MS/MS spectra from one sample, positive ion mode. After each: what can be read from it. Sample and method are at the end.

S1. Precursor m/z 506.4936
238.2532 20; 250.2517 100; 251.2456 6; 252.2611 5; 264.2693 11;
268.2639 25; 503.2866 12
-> The ion is C33H64NO2+. This scan alone may not settle the call. It comes off at 11.1 min.

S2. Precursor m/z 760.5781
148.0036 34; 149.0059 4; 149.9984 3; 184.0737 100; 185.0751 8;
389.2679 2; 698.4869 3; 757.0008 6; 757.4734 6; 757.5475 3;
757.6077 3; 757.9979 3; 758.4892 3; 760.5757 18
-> Tentatively the lipid PC 34:2 (C42H80NO8P, [M+H]+). The selected precursor is its M+2 isotope peak. Confidence 0.54. It comes off at 11.7 min.

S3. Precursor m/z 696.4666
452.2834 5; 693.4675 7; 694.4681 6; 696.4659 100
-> Tentative composition C37H69NaO8P+. The selected precursor is its M+1 isotope peak. It comes off at 12.1 min.

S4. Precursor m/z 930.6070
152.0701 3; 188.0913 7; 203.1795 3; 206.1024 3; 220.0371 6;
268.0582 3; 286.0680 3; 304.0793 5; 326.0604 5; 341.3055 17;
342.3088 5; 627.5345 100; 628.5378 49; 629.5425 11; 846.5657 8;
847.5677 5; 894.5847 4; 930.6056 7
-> The ion is C49H89NO13P+. It comes off at 13.1 min.

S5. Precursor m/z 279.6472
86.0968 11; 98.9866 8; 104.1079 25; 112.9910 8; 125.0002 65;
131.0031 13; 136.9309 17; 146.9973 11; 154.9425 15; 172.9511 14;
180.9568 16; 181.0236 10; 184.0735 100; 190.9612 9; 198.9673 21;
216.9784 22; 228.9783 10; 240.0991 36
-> Unassigned. It comes off at 13.2 min.

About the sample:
Source given for the study: food metagenome
Mass spectrometer: maXis
This injection: method: dilution 5x; material: beef heart 7
Dataset: GFOP - subsets - Qemistree
Tags: food, global foodomics
Accession: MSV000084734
